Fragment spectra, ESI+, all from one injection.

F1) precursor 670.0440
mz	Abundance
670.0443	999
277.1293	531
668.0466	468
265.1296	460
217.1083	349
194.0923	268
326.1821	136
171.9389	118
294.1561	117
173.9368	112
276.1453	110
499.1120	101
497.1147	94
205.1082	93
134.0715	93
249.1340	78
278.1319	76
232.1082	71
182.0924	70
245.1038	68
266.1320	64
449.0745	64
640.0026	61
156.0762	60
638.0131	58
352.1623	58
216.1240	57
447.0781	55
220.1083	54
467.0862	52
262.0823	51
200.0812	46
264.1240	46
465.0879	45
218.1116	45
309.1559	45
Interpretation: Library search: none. No formula scored well. By mass alone: 156.0762 C6H10N3O2+. Elutes at 6.9 min.

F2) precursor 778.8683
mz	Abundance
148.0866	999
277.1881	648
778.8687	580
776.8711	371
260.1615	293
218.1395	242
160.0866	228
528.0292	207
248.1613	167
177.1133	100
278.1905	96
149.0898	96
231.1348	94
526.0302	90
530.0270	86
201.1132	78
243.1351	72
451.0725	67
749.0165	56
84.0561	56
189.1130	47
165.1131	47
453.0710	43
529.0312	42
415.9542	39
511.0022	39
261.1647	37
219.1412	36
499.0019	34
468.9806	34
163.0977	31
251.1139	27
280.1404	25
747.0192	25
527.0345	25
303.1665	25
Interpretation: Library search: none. No formula scored well. By mass alone: 160.0866 C9H10N3+, 148.0866 C8H10N3+. Elutes at 6.7 min.

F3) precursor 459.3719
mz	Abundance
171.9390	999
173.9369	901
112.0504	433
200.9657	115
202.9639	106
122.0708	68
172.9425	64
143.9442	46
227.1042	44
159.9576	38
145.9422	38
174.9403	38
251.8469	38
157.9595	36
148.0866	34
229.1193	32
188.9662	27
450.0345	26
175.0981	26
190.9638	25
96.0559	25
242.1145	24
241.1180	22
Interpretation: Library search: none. No formula scored well. By mass alone: 122.0708 C6H8N3+, 112.0504 C4H6N3O+. Elutes at 6.9 min.

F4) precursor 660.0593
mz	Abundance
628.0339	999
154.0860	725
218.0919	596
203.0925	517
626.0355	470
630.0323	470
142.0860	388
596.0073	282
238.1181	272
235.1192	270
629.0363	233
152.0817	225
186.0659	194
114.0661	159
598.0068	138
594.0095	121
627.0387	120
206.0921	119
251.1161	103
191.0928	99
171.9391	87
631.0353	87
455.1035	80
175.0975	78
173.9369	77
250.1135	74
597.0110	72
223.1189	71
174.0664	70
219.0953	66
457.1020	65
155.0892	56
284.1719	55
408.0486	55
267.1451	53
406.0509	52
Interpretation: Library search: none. No formula scored well. Mass differences fit CH4O to 628.0339. By mass alone: 154.0860 C8H12NO2+, 152.0817 C7H10N3O+, 142.0860 C7H12NO2+, 114.0661 C4H8N3O+. Elutes at 6.8 min.

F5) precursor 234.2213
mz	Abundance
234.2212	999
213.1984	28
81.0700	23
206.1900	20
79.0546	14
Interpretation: Ion formula C16H28N+; adduct and structure open. (p = 0.97). Elutes at 7.1 min.
Peaks: 79.0546: C6H7+ | 81.0700: C6H9+ | 206.1900: C14H24N+ (loss of C2H4) | 234.2212: C16H28N+ precursor
Candidates, with the chance of each: 33% 4-(4-propylcyclohexyl)cyclohexane-1-carbonitrile, CCCC1CCC(C2CCC(C#N)CC2)CC1 as [M+H]+ | 5% CCCC1CC2(C)C3=C(CCC3)CC[N+]2(C)C1 as [M]+ | 3% C=NC1(C)CCC(C(C)C=CC=C(C)C)CC1 as [M+H]+ | 59% something else

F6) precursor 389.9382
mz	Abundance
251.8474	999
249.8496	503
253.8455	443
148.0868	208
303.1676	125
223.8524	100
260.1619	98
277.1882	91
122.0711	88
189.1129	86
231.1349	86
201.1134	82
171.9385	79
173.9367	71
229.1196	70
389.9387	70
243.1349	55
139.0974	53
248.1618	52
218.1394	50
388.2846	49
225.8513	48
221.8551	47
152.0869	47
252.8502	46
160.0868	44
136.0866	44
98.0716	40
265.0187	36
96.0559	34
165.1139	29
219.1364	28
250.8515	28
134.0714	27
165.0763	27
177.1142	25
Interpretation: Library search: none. No formula scored well. By mass alone: 148.0868 C8H10N3+, 139.0974 C6H11N4+, 122.0711 C6H8N3+. Elutes at 7.0 min.

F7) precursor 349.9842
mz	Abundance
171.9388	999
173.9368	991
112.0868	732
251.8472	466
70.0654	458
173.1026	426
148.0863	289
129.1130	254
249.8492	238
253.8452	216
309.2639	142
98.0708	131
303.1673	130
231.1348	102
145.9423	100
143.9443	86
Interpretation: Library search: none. No formula scored well. By mass alone: 148.0863 C8H10N3+, 129.1130 C5H13N4+, 112.0868 C5H10N3+, 98.0708 C4H8N3+, 70.0654 C4H8N+. Possible markers: 70.0654 (proline immonium). Elutes at 7.1 min.

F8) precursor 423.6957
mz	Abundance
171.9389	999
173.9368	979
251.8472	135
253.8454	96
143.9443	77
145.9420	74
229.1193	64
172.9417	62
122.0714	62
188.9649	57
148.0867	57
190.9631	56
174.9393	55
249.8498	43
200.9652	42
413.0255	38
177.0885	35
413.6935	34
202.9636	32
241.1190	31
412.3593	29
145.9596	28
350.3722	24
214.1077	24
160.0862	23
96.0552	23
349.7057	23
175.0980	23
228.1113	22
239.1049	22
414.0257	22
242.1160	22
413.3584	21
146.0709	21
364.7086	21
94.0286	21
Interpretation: Likely inorganic or metal-containing ion. (p = 0.80). Elutes at 7.0 min.

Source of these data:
Sample origin: Agelas (sponge)
Study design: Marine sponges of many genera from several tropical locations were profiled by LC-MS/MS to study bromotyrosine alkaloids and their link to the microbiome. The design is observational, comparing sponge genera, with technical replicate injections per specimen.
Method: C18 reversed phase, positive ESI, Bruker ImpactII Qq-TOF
Material: frozen sponge tissue
Setting: Solomon Islands
Extract: dichloromethane-methanol (1:1)
Title: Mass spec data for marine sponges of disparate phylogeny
